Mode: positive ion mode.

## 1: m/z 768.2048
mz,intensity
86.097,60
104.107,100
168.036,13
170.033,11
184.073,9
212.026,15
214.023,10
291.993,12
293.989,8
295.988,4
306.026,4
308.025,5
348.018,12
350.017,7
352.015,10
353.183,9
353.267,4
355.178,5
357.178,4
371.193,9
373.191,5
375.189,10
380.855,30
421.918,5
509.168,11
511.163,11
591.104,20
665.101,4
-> Small ions: 104.107 C5H14NO+, 86.097 C5H12N+. Eluted at 1719 s.

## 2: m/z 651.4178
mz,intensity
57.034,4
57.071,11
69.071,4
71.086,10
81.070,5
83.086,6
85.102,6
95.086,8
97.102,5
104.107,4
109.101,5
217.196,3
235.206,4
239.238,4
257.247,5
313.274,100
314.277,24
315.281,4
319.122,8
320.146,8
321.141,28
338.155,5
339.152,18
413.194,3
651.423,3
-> Small ions: 109.101 C8H13+, 95.086 C7H11+, 85.102 C6H13+, 83.086 C6H11+, 81.070 C6H9+, 71.086 C5H11+, 57.071 C4H9+. Eluted at 1708 s.

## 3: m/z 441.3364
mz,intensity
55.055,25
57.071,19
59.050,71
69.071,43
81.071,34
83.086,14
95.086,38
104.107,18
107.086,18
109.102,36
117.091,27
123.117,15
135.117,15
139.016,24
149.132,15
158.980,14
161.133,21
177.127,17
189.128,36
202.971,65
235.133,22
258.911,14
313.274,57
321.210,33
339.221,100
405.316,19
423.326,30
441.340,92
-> Ion C29H45O3+, likely [M+H]+ of C29H44O3; structure open. Eluted at 1722 s.
Annotated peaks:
- 55.055 C4H7+
- 57.071 C4H9+
- 59.050 C3H7O+
- 69.071 C5H9+
- 81.071 C6H9+
- 83.086 C6H11+
- 95.086 C7H11+
- 107.086 C8H11+
- 109.102 C8H13+
- 117.091 C6H13O2+
- 123.117 C9H15+
- 135.117 C10H15+
- 149.132 C11H17+
- 161.133 C12H17+
- 177.127 C12H17O+
- 189.128 C13H17O+
- 235.133 C14H19O3+
- 313.274 C19H37O3+
- 405.316 C29H41O+ (loss of 2 H2O)
- 423.326 C29H43O2+ (loss of H2O)
- 441.340 C29H45O3+ precursor

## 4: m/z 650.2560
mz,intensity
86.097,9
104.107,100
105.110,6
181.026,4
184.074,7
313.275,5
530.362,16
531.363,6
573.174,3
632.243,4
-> Small ions: 104.107 C5H14NO+, 86.097 C5H12N+. Tentative formulas, best first: C33H41NNaO11+, score 0.12. Eluted at 1722 s.

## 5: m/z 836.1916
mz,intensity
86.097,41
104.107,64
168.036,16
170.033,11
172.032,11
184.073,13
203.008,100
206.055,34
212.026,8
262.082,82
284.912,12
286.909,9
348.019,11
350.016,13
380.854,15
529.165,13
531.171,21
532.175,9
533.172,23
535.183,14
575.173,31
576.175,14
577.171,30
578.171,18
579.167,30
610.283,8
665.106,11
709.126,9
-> Small ions: 104.107 C5H14NO+, 86.097 C5H12N+. Eluted at 1717 s.

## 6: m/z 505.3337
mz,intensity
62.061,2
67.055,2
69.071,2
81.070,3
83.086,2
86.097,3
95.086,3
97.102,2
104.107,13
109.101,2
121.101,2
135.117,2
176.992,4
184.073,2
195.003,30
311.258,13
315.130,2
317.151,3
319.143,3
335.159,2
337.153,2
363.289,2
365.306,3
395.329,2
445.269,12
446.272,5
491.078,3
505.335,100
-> Small ions: 135.117 C10H15+, 121.101 C9H13+, 109.101 C8H13+, 104.107 C5H14NO+, 97.102 C7H13+, 95.086 C7H11+, 86.097 C5H12N+, 83.086 C6H11+, 81.070 C6H9+, 69.071 C5H9+, 67.055 C5H7+, 62.061 C2H8NO+. Eluted at 1721 s.

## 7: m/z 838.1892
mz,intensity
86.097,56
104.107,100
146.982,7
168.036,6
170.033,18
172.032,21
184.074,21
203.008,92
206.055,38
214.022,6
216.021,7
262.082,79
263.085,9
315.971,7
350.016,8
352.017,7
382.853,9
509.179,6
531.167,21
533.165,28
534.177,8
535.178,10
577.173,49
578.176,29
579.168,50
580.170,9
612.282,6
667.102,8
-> Small ions: 104.107 C5H14NO+, 86.097 C5H12N+. Eluted at 1717 s.

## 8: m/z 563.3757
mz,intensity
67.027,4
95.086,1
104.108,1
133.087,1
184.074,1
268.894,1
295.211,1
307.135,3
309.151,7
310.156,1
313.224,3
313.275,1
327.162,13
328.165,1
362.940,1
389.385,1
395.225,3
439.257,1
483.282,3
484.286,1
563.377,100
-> The ion is C27H56NaO10+. This ion alone may not settle the call. Eluted at 1708 s.

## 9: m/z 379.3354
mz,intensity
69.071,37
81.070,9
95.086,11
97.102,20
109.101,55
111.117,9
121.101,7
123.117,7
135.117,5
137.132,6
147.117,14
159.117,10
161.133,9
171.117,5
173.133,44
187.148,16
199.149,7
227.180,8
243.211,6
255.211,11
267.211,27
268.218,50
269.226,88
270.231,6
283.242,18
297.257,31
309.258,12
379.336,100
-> Ion formula probably C28H43+. Eluted at 1707 s.
Annotated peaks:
- 69.071 C5H9+
- 81.070 C6H9+
- 95.086 C7H11+
- 97.102 C7H13+
- 109.101 C8H13+
- 111.117 C8H15+
- 121.101 C9H13+
- 123.117 C9H15+
- 135.117 C10H15+
- 137.132 C10H17+
- 147.117 C11H15+
- 159.117 C12H15+
- 161.133 C12H17+
- 171.117 C13H15+
- 173.133 C13H17+
- 187.148 C14H19+
- 199.149 C15H19+
- 227.180 C17H23+
- 243.211 C18H27+
- 255.211 C19H27+
- 267.211 C20H27+
- 268.218 C20H28+•
- 269.226 C20H29+
- 283.242 C21H31+ (loss of C7H12)
- 297.257 C22H33+ (loss of C6H10)
- 309.258 C23H33+ (loss of C5H10)
- 379.336 C28H43+ precursor

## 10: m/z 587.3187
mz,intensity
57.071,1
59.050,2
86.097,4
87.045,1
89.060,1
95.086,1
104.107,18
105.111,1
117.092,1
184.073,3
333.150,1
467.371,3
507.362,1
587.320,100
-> Small ions: 104.107 C5H14NO+, 89.060 C4H9O2+, 86.097 C5H12N+, 59.050 C3H7O+. Eluted at 1720 s.

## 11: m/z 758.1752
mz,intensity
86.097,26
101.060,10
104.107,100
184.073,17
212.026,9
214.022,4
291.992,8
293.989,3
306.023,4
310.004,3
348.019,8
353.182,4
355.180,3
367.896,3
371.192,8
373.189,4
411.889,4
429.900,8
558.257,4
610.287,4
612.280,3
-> Small ions: 104.107 C5H14NO+, 101.060 C5H9O2+, 86.097 C5H12N+. Eluted at 1717 s.

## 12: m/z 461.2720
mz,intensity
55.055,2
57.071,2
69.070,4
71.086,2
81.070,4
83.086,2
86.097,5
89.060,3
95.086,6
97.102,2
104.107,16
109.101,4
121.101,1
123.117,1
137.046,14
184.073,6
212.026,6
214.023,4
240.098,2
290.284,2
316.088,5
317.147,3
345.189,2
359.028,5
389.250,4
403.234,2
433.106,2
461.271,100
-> Small ions: 123.117 C9H15+, 121.101 C9H13+, 109.101 C8H13+, 104.107 C5H14NO+, 97.102 C7H13+, 95.086 C7H11+, 89.060 C4H9O2+, 86.097 C5H12N+, 83.086 C6H11+, 81.070 C6H9+, 71.086 C5H11+, 69.070 C5H9+, 57.071 C4H9+, 55.055 C4H7+. Eluted at 1718 s.

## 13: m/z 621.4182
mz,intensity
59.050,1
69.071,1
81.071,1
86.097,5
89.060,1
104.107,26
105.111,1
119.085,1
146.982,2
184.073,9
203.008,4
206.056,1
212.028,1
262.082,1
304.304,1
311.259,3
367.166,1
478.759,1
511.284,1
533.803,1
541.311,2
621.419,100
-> Small ions: 104.107 C5H14NO+, 86.097 C5H12N+. Eluted at 1721 s.

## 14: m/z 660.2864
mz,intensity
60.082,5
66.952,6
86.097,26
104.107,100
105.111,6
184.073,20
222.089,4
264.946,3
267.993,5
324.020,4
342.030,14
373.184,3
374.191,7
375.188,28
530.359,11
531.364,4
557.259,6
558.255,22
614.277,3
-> Small ions: 104.107 C5H14NO+, 86.097 C5H12N+. Eluted at 1716 s.

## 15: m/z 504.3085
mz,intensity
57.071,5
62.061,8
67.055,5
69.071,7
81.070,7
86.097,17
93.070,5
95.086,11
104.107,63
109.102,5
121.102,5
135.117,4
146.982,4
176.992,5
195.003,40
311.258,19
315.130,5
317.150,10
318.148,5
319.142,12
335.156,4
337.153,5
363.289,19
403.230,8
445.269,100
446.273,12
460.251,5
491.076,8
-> Ion formula probably C25H47NO7P+. This scan alone may not settle the call. Eluted at 1709 s.

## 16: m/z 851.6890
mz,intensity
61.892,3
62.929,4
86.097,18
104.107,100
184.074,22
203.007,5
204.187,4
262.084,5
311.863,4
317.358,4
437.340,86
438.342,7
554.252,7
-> Small ions: 104.107 C5H14NO+, 86.097 C5H12N+. Eluted at 1718 s.

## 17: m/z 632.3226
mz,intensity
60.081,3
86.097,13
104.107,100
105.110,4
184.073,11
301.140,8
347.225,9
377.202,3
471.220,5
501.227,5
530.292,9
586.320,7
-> Small ions: 104.107 C5H14NO+, 86.097 C5H12N+. Eluted at 1718 s.

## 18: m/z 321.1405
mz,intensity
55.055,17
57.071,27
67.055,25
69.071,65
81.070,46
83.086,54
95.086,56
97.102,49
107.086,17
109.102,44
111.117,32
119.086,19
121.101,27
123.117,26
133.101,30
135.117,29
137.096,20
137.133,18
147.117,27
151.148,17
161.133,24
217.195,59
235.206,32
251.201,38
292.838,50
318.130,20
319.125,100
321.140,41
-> Small ions: 137.133 C10H17+, 135.117 C10H15+, 133.101 C10H13+, 123.117 C9H15+, 121.101 C9H13+, 119.086 C9H11+, 111.117 C8H15+, 109.102 C8H13+, 107.086 C8H11+, 97.102 C7H13+, 95.086 C7H11+, 83.086 C6H11+, 81.070 C6H9+, 69.071 C5H9+, 67.055 C5H7+, 57.071 C4H9+, 55.055 C4H7+. Eluted at 1720 s.

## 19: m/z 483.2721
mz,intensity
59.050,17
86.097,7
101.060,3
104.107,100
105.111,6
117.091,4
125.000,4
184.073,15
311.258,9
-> The ion is C22H44O9P+. Much of the strong signal is not assigned to this ion. Eluted at 1721 s.

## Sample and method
Organism: Bathymodiolus azoricus
Instrument: Q Exactive
Preparation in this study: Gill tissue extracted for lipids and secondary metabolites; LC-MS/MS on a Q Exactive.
Sample: material: gill tissue
Study: Bathymodiolus comp
MassIVE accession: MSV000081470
